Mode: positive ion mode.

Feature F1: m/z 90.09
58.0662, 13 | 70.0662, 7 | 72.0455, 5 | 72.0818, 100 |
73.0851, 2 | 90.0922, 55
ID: No annotation. Observed at 7.2 min.

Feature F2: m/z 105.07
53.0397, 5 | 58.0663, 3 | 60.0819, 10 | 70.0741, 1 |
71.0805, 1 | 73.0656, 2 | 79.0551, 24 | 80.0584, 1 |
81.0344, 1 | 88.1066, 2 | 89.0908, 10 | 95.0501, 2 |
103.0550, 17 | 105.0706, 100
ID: Small ions: 103.0550 C8H7+, 79.0551 C6H7+, 53.0397 C4H5+. Observed at 7.2 min.

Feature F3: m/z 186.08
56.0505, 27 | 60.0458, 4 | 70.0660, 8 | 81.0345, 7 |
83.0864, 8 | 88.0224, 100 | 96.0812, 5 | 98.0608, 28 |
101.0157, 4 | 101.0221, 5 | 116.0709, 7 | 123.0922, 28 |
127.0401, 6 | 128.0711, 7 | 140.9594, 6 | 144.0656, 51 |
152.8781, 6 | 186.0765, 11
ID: Small ions: 123.0922 C7H11N2+, 96.0812 C6H10N+, 83.0864 C6H11+, 70.0660 C4H8N+, 56.0505 C3H6N+. Observed at 7.1 min.

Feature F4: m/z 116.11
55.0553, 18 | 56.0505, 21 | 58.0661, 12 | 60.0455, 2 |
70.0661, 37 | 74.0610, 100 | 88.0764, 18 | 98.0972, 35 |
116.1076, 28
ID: Small ions: 56.0505 C3H6N+, 55.0553 C4H7+. Observed at 7.2 min.

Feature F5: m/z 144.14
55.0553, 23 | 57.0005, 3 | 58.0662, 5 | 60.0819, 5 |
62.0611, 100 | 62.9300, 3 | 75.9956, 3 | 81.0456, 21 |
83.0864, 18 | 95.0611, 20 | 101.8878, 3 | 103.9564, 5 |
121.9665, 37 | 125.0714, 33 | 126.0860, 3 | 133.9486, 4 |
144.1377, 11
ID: Small ions: 83.0864 C6H11+, 62.0611 C2H8NO+, 55.0553 C4H7+. Observed at 7.1 min.

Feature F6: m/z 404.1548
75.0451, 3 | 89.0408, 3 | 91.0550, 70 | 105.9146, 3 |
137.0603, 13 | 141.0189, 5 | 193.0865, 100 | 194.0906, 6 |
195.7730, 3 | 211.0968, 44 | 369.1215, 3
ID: Small ions: 91.0550 C7H7+. Observed at 7.1 min.

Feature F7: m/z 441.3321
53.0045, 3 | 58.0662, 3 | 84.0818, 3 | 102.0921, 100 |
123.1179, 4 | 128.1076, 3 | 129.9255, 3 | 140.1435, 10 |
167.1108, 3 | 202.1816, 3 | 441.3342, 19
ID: Small ions: 140.1435 C9H18N+, 102.0921 C5H12NO+. Observed at 7.2 min.

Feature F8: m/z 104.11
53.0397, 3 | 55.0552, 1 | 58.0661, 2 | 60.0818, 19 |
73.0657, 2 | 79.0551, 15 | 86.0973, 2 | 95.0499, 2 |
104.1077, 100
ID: Small ions: 60.0818 C3H10N+. Observed at 7.2 min.

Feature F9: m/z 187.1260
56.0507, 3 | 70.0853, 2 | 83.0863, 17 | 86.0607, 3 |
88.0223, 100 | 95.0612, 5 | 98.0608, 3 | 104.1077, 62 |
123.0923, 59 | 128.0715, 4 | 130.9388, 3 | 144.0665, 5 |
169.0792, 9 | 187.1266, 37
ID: Small ions: 83.0863 C6H11+. Observed at 7.2 min.

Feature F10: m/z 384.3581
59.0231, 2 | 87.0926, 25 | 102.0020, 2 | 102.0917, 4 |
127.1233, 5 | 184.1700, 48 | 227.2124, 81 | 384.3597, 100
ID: Small ions: 127.1233 C7H15N2+, 87.0926 C4H11N2+. Observed at 7.2 min.

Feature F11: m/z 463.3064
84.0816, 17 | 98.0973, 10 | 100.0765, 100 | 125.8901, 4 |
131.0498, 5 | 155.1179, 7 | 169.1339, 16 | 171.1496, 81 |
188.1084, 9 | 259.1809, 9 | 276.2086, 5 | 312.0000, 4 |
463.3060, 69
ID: Small ions: 100.0765 C5H10NO+, 98.0973 C6H12N+, 84.0816 C5H10N+. Observed at 7.2 min.

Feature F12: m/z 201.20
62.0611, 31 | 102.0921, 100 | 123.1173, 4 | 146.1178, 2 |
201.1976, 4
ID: No confident match or formula. Observed at 7.2 min.

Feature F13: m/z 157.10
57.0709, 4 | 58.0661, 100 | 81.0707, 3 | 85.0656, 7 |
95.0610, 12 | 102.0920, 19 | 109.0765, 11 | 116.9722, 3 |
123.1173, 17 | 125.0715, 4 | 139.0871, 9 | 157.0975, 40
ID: Small ions: 58.0661 C3H8N+. Observed at 7.2 min.

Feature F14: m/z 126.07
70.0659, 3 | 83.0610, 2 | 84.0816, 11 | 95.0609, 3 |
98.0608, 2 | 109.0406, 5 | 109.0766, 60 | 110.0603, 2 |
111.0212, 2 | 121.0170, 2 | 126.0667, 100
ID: Unknown. Observed at 7.3 min.

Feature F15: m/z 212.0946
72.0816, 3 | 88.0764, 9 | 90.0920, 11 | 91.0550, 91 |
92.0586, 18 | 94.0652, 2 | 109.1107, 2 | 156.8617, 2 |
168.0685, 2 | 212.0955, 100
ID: Small ions: 91.0550 C7H7+, 90.0920 C4H12NO+, 88.0764 C4H10NO+. Observed at 7.1 min.

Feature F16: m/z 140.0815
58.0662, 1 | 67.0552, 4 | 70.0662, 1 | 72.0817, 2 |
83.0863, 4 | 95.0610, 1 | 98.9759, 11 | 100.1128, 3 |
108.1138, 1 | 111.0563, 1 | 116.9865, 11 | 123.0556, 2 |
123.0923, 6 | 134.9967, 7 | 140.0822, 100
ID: Small ions: 111.0563 C5H7N2O+, 95.0610 C5H7N2+, 72.0817 C4H10N+, 70.0662 C4H8N+, 67.0552 C5H7+, 58.0662 C3H8N+. Observed at 7.2 min.

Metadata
Source: Rhodospirillales_bacterium
Acquired on: Q Exactive
Preparation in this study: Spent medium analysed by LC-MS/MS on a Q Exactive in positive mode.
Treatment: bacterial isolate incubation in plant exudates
Method: Q Exactive, positive mode, LC-MS/MS
Material: spent medium
Strain: URHD0017
Dataset: Avena isolates exudates uptake
